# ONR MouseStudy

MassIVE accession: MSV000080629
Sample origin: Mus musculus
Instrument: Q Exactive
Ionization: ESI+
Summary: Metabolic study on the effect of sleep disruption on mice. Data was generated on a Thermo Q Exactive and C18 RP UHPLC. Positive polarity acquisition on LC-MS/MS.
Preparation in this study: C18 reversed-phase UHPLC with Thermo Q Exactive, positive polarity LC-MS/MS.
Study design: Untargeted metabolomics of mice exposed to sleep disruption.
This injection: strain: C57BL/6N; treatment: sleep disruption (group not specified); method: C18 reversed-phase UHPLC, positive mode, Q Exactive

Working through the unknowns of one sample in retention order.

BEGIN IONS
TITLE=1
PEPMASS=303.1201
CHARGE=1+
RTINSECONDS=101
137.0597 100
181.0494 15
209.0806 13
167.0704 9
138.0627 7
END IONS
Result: Tentative composition C15H20NaO5+.
Peaks: m/z 209.0806 C11H13O4+ loss of C4H7NaO; m/z 181.0494 C9H9O4+; m/z 167.0704 C9H11O3+; m/z 137.0597 C8H9O2+

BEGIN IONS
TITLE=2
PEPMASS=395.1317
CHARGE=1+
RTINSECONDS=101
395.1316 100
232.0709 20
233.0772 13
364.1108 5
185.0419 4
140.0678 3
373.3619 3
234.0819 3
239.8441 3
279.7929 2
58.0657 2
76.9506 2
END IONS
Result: [M+Na]+ of C17H24O9; probably Syringin, COc1cc(C=CCO)cc(OC)c1OC1OC(CO)C(O)C(O)C1O or a near isomer. Class: Organooxygen compounds.
Possible structures for C17H24O9 [M+Na]+ (probability): Syringin, COc1cc(C=CCO)cc(OC)c1OC1OC(CO)C(O)C(O)C1O (0.87); none of these (0.13)
Peaks: m/z 395.1316 C17H24NaO9+ (precursor); m/z 364.1108 C16H21NaO8+•; m/z 233.0772 C11H14NaO4+; m/z 232.0709 C11H13NaO4+•; m/z 185.0419 C6H10NaO5+

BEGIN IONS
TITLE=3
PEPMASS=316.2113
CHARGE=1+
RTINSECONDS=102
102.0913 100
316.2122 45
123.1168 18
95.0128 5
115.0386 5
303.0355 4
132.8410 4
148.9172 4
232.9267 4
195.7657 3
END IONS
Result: Ion C16H30NO5+, likely [M+H]+ of C16H29NO5; structure open.
Possible structures for C16H29NO5 [M+H]+ (probability): COC(=O)CCC(=O)OCCN1C(C)(C)CC(O)CC1(C)C (0.11); CC1(C)CC(OC(=O)CCCC(=O)O)CC(C)(C)N1CCO (in silico) (0.03); COC(=O)CCC(=O)OC1CC(C)(C)N(CCO)C(C)(C)C1 (in silico) (0.03); none of these (0.83)
Peaks: m/z 316.2122 C16H30NO5+ (precursor); m/z 123.1168 C9H15+; m/z 115.0386 C5H7O3+; m/z 102.0913 C5H12NO+; m/z 95.0128 C5H3O2+

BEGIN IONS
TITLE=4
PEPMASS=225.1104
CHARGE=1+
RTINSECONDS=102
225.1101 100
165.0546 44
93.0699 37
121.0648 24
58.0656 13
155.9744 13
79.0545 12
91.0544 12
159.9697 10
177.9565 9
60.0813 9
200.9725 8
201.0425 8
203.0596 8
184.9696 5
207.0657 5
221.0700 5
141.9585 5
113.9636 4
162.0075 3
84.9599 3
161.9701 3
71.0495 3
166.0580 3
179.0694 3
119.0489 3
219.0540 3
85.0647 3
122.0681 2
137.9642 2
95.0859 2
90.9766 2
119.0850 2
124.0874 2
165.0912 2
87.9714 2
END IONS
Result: Tentative composition C10H18NaO4+. A better scan would help confirm this.

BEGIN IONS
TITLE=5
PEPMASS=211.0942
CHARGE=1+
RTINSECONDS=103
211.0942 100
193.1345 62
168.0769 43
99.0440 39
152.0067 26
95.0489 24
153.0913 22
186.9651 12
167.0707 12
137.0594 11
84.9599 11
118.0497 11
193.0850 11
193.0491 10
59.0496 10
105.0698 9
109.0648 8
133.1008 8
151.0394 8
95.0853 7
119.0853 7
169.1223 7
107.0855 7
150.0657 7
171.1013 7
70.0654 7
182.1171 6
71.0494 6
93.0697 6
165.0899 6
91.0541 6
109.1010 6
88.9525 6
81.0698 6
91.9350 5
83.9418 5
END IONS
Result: Precursor loses H2O to 193.0850. Small ions: 133.1008 C10H13+, 118.0497 C4H8NO3+, 109.1010 C8H13+, 95.0853 C7H11+, 81.0698 C6H9+, 71.0494 C4H7O+, 70.0654 C4H8N+, 59.0496 C3H7O+.

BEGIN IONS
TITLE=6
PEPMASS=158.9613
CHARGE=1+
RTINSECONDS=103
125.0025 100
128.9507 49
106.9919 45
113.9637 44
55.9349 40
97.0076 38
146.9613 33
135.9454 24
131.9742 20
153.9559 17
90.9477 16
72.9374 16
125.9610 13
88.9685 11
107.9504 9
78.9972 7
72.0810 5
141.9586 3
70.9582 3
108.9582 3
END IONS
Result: Likely inorganic or metal-containing ion.

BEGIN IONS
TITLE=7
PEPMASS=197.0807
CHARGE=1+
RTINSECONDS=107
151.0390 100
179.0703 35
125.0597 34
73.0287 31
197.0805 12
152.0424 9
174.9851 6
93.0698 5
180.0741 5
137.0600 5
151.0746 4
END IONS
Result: [M+H]+ of C10H12O4; best candidate, uncertain: beta-Hydroxypropiovanillone, COc1cc(C(=O)CCO)ccc1O.
Possible structures for C10H12O4 [M+H]+ (probability): beta-Hydroxypropiovanillone, COc1cc(C(=O)CCO)ccc1O (0.56); 3-hydroxy-1-(3-hydroxy-4-methoxyphenyl)propan-1-one, COc1ccc(C(=O)CCO)cc1O (0.03); none of these (0.41)
Peaks: m/z 197.0805 C10H13O4+ (precursor); m/z 179.0703 C10H11O3+ loss of H2O; m/z 151.0390 C8H7O3+ loss of C2H6O; m/z 137.0600 C8H9O2+ loss of C2H4O2; m/z 125.0597 C7H9O2+ loss of C3H4O2; m/z 93.0698 C7H9+; m/z 73.0287 C3H5O2+

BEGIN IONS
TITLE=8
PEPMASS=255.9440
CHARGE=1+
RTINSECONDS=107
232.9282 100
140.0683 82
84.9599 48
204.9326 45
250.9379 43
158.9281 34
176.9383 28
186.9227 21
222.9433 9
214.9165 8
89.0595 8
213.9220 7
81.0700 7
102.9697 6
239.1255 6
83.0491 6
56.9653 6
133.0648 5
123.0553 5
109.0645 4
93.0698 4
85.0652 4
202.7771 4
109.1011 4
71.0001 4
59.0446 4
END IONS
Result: Likely inorganic or metal-containing ion.

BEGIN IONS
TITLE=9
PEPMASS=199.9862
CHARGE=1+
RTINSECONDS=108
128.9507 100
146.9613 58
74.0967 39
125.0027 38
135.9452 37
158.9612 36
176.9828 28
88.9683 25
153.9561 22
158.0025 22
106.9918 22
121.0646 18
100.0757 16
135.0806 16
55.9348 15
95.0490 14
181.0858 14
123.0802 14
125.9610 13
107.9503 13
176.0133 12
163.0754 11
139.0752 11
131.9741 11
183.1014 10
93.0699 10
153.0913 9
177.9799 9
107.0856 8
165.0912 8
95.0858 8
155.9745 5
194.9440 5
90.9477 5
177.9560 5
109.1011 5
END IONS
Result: Likely inorganic or metal-containing ion.

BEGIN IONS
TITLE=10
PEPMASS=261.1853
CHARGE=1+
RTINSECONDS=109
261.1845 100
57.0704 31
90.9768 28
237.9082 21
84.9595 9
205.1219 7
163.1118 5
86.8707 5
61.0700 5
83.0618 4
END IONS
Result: Precursor loses C4H8 to 205.1219. Small ions: 57.0704 C4H9+.

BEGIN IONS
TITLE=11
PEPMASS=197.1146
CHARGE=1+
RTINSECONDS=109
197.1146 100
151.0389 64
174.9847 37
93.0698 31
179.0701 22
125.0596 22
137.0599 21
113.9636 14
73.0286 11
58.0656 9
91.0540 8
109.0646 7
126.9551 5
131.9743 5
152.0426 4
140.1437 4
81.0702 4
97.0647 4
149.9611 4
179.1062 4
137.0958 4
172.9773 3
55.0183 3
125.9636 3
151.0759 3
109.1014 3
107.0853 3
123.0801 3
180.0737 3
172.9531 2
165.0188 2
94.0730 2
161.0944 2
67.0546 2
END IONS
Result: Small ions: 73.0286 C3H5O2+, 58.0656 C3H8N+.

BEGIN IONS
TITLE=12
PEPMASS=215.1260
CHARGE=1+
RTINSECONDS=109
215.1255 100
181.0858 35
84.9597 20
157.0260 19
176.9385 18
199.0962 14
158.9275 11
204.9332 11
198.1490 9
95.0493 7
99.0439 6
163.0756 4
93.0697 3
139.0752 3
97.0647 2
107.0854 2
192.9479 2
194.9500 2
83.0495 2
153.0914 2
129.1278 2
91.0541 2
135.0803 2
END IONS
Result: Small ions: 129.1278 C8H17O+, 107.0854 C8H11+, 93.0697 C7H9+.

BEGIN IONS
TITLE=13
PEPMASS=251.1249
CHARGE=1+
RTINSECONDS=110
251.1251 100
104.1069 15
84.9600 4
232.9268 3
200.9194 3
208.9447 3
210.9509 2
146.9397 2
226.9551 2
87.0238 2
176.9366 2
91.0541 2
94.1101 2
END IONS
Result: Tentative composition C12H20NaO4+. This ion alone may not settle the call.

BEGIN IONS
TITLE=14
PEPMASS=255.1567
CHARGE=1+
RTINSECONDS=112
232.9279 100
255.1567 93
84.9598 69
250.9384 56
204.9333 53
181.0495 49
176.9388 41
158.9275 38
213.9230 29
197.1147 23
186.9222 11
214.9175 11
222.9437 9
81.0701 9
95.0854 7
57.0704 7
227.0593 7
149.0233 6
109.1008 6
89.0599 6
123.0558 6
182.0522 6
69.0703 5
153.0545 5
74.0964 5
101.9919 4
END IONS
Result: Likely inorganic or metal-containing ion.

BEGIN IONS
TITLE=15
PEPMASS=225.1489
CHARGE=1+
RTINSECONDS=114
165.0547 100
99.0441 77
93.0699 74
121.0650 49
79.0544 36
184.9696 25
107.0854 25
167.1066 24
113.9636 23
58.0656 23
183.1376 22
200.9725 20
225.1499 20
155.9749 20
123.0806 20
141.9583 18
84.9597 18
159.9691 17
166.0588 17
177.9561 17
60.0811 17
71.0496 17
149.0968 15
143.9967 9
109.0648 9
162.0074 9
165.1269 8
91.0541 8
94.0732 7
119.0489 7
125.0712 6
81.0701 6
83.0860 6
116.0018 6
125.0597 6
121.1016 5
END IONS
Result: Tentative composition C13H21O3+.
Peaks: m/z 225.1499 C13H21O3+ (precursor); m/z 183.1376 C11H19O2+ loss of C2H2O; m/z 167.1066 C10H15O2+ loss of C3H6O; m/z 165.1269 C11H17O+ loss of C2H4O2; m/z 149.0968 C10H13O+ loss of C3H8O2; m/z 125.0597 C7H9O2+; m/z 123.0806 C8H11O+; m/z 121.1016 C9H13+; m/z 121.0650 C8H9O+; m/z 119.0489 C8H7O+; m/z 109.0648 C7H9O+; m/z 107.0854 C8H11+; m/z 99.0441 C5H7O2+; m/z 93.0699 C7H9+; m/z 91.0541 C7H7+; m/z 83.0860 C6H11+; m/z 81.0701 C6H9+; m/z 79.0544 C6H7+; m/z 71.0496 C4H7O+
